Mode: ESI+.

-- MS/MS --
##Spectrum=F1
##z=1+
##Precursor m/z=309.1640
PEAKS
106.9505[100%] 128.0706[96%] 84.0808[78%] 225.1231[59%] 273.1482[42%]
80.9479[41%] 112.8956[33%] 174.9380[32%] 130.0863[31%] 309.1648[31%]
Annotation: Composition C12H25N2O7+; not identified further. Much of the strong signal is not assigned to this ion. RT 0.2 min.

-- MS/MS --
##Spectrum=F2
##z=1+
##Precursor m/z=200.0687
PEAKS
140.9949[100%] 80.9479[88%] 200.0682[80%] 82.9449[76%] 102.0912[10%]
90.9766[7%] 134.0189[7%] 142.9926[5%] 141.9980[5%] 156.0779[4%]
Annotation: Ion formula probably C7H15KNO3+. This ion alone may not settle the call. RT 0.2 min.

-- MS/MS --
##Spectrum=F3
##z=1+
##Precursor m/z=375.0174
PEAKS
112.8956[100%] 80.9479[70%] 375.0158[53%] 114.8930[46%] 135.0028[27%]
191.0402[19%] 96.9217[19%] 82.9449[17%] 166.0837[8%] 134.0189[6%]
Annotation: Likely inorganic or metal-containing ion. (p = 0.80). RT 0.3 min.

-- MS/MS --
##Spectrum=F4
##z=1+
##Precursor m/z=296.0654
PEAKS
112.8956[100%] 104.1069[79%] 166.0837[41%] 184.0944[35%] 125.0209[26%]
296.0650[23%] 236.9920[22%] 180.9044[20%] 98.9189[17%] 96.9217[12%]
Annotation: Composition C8H20KNO6P+; not identified further. A better scan would help confirm this. RT 0.3 min.

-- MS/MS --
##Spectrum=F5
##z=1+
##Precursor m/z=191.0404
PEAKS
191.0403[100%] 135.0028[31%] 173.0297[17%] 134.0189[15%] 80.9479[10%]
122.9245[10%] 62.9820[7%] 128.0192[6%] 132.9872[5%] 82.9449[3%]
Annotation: Precursor loses H2O to 173.0297. RT 0.3 min.

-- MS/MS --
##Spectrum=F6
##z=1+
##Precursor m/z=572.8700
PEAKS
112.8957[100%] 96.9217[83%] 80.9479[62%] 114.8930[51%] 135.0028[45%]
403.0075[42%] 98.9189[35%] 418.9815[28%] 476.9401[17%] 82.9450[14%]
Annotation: Likely inorganic or metal-containing ion. (p = 0.80). RT 0.3 min.

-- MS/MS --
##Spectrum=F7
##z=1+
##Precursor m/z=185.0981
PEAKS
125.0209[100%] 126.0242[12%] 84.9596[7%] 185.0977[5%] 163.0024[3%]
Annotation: C7H15NNaO3+; most likely C7H15NO3 as [M+Na]+. No structure assigned. What was isolated is the M+1 isotope of that ion. (p = 0.79). RT 0.3 min.

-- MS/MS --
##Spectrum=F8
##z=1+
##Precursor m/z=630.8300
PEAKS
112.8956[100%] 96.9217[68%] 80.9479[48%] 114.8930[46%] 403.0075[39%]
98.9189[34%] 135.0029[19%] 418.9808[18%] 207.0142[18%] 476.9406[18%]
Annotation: Likely inorganic or metal-containing ion. (p = 0.80). RT 0.3 min.

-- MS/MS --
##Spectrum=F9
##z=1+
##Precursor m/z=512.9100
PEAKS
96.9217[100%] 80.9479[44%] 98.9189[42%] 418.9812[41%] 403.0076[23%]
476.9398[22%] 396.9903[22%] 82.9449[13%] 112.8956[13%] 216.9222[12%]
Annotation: Likely inorganic or metal-containing ion. (p = 0.80). RT 0.3 min.

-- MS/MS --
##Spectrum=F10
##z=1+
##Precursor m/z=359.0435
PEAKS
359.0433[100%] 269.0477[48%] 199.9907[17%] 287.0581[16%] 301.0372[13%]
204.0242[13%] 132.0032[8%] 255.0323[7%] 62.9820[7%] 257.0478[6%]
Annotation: Ranked ion formulas (unconfirmed): C15H11N4O5S+ (90% of fragment height). RT 0.3 min.

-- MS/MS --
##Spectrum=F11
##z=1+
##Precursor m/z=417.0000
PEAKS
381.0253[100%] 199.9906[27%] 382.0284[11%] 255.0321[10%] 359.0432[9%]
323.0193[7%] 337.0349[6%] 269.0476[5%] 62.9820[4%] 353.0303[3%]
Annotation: Ranked ion formulas (unconfirmed): C19H15BrClN2O2+ (76% of fragment height). Precursor loses HCl to 381.0253. RT 0.3 min.

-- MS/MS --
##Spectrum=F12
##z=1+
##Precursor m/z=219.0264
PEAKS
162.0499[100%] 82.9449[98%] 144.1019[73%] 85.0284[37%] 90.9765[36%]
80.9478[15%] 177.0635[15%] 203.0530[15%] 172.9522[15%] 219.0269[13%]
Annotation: Fragments with one fitting formula: 85.0284 C4H5O2+. RT 0.3 min.

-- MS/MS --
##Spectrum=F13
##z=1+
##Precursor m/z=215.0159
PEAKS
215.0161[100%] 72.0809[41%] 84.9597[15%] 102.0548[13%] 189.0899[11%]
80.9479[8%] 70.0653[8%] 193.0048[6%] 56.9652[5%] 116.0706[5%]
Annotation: No annotation. RT 0.3 min.

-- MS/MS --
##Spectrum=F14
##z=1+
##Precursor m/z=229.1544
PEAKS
229.1543[100%](C11H21N2O3+ (precursor)) 142.0862[14%](C7H12NO2+ loss of C4H9NO) 70.0653[7%](C4H8N+ pyrrolinium (proline/pyrrolidine immonium)) 60.0811[3%](C3H10N+ protonated trimethylamine) 124.0756[2%](C7H10NO+)
143.0900[1%] 58.0655[1%](C3H8N+) 179.0225[1%] 170.0810[1%](C8H12NO3+ loss of C3H9N) 114.0547[1%](C5H8NO2+)
Annotation: [M]+ of C11H21N2O3, probably Tmap, CC(C(=O)N1CCCC1C(=O)[O-])[N+](C)(C)C. Class: Carboxylic acids and derivatives. (p = 0.71). RT 0.4 min.
Structure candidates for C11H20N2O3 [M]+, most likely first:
0.71 Tmap, CC(C(=O)N1CCCC1C(=O)[O-])[N+](C)(C)C
0.29 something else

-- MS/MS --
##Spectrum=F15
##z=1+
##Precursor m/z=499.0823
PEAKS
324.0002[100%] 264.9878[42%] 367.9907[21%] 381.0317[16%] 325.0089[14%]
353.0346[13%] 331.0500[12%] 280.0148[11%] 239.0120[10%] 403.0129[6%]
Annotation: Likely iron adduct ion: FeC16H29NO11S+. (p = 0.56). RT 0.4 min.

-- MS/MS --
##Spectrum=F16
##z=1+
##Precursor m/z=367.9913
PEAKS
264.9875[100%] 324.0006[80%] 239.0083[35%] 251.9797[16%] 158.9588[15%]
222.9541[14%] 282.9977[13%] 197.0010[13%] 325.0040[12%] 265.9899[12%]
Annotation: Likely metal adduct ion. (p = 0.78). RT 0.4 min.

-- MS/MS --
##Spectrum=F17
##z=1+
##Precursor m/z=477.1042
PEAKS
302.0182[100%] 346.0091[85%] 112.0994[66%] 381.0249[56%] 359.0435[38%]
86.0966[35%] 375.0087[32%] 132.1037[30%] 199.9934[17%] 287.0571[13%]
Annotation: Fragments with one fitting formula: 86.0966 C5H12N+. Possible markers: 86.0966 (leucine or isoleucine immonium). RT 0.4 min.

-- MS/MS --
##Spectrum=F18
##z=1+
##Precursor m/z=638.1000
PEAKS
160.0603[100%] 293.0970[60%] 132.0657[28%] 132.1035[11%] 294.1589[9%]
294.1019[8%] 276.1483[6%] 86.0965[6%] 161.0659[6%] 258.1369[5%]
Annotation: Fragments with one fitting formula: 132.0657 C5H10NO3+, 86.0965 C5H12N+. RT 0.4 min.

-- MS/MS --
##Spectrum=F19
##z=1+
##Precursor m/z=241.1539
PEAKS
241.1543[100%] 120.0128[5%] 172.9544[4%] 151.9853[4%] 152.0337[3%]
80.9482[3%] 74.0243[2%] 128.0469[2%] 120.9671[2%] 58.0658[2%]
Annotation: Ion formula probably C12H21N2O3+. A better scan would help confirm this. RT 0.4 min.

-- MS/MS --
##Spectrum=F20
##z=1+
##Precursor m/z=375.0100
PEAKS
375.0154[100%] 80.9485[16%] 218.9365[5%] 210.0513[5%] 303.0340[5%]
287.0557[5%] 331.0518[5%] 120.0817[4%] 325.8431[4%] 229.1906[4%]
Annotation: Fragments with one fitting formula: 120.0817 C8H10N+. Possible markers: 120.0817 (phenylalanine immonium). RT 0.4 min.

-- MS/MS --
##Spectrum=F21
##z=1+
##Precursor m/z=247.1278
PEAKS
72.0810[100%](C4H10N+) 118.0862[89%](C5H12NO2+) 84.0444[47%](C4H6NO+) 184.0968[31%](C9H14NO3+ loss of CH5NO2) 247.1283[21%](C10H19N2O5+ (precursor))
130.0500[19%](C5H8NO3+) 230.1023[18%](C10H16NO5+ loss of NH3) 160.0603[13%](C6H10NO4+ loss of C4H9NO) 132.0656[8%](C5H10NO3+) 116.0706[7%](C5H10NO2+)
Annotation: Tentatively gamma-glutamylvaline, CC(C)C(NC(=O)CCC(N)C(=O)O)C(=O)O (C10H18N2O5, [M+H]+). Class: Carboxylic acids and derivatives. (p = 0.70). RT 0.4 min.
Structure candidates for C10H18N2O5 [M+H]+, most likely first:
0.70 gamma-glutamylvaline, CC(C)C(NC(=O)CCC(N)C(=O)O)C(=O)O
0.04 2-amino-5-[[(1S)-1-carboxybutyl]amino]-5-oxopentanoic acid, CCCC(NC(=O)CCC(N)C(=O)O)C(=O)O
0.26 something else

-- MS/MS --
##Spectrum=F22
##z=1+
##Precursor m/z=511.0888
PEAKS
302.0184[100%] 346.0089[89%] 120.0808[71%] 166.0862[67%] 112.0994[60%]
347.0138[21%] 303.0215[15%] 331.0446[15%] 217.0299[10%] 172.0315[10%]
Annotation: Fragments with one fitting formula: 120.0808 C8H10N+. Possible markers: 120.0808 (phenylalanine immonium). RT 0.5 min.

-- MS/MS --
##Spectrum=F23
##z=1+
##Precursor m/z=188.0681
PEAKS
102.0548[100%](C4H8NO2+ loss of C5H3Na) 56.0499[15%](C3H6N+) 188.0677[11%](C9H11NNaO2+ (precursor)) 58.0655[8%](C3H8N+) 143.0813[5%]
86.0599[5%](C4H8NO+) 142.1227[4%] 70.0653[4%](C4H8N+) 131.0493[4%] 114.0549[4%]
Annotation: Ion formula probably C9H11NNaO2+. This spectrum alone may not be enough to confirm it. (p = 0.72). RT 0.5 min.
Structure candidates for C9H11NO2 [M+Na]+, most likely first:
0.29 Phenylalanine, NC(Cc1ccccc1)C(=O)O
0.10 3-amino-3-phenylpropionic acid, NC(CC(=O)O)c1ccccc1
0.61 something else

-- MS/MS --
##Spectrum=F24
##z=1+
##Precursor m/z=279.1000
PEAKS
150.0583[100%](C5H12NO2S+) 104.0528[80%](C4H10NS+) 133.0318[68%](C5H9O2S+) 221.0185[60%] 104.1069[44%](C5H14NO+)
84.0444[42%](C4H6NO+) 279.0982[31%](C10H19N2O5S+ (precursor)) 262.1278[26%] 120.0807[25%](C8H10N+) 204.0437[24%]
Annotation: Tentatively gamma-Glutamylmethionine, CSCCC(NC(=O)CCC(N)C(=O)O)C(=O)O (C10H18N2O5S, [M+H]+). Class: Carboxylic acids and derivatives. (p = 0.65). RT 0.5 min.
Structure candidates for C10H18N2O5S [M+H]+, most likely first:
0.65 gamma-Glutamylmethionine, CSCCC(NC(=O)CCC(N)C(=O)O)C(=O)O
0.35 something else

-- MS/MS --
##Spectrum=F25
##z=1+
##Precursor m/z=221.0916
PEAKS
175.0866[100%](C10H11N2O+ loss of CH2O2) 158.0598[31%](C10H8NO+ loss of CH5NO2) 221.0918[27%](C11H13N2O3+ (precursor)) 130.0652[17%](C9H8N+ loss of C2H5NO3) 176.0901[14%]
157.0760[8%](C10H9N2+ loss of CH2O2 + H2O) 132.0444[7%](C8H6NO+ loss of C3H7NO2) 176.1178[6%] 176.0376[5%] 205.0972[5%]
Annotation: Tentatively Oxindolylalanine, NC(CC1C(=O)Nc2ccccc21)C(=O)O (C11H12N2O3, [M+H]+). (p = 0.62). RT 0.5 min.
Structure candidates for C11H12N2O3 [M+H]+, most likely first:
0.62 Oxindolylalanine, NC(CC1C(=O)Nc2ccccc21)C(=O)O
0.04 O=C(O)C1CC2c3ccccc3NOC2N1
0.04 2-(3-amino-2-oxo-3,4-dihydro-1H-quinolin-4-yl)acetic acid, NC1C(=O)Nc2ccccc2C1CC(=O)O
0.03 O=C(O)C1CC2(O)c3ccccc3NC2N1
0.27 something else

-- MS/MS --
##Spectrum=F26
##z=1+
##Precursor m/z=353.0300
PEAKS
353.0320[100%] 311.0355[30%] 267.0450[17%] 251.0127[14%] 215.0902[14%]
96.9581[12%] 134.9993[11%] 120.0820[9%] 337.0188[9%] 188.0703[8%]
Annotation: Fragments with one fitting formula: 120.0820 C8H10N+. Possible markers: 120.0820 (phenylalanine immonium). RT 0.5 min.

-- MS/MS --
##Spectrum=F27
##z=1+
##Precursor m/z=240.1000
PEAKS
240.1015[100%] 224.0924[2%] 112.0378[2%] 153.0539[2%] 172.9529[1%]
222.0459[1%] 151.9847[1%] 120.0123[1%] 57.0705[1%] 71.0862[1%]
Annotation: Ion formula probably C8H19NO5P+. This ion alone may not settle the call. RT 0.5 min.

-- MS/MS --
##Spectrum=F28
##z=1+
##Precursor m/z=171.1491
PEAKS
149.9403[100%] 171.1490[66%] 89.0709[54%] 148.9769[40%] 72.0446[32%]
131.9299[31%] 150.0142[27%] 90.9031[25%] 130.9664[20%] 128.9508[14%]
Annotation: Ion formula probably C9H19N2O+. A better scan would help confirm this. Much of the strong signal is not assigned to this ion. RT 0.5 min.

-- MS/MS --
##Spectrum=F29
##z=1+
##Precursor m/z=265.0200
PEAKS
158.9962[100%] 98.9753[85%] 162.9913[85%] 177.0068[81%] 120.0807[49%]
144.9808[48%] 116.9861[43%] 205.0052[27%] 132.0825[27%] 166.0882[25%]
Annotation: Likely calcium adduct ion: CaC5H14O8Na+. (p = 0.74). RT 0.5 min.

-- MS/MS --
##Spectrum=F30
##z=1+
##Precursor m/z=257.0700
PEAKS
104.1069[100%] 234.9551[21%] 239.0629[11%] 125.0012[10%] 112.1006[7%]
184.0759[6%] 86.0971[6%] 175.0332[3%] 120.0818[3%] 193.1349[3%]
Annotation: Fragments with one fitting formula: 86.0971 C5H12N+. RT 0.5 min.

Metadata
Sample origin: Homo sapiens
Mass spectrometer: Q Exactive
Preparation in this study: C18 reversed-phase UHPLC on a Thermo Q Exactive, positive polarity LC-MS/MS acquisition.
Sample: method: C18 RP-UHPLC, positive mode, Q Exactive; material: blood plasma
Data set: ONR HumanStudy
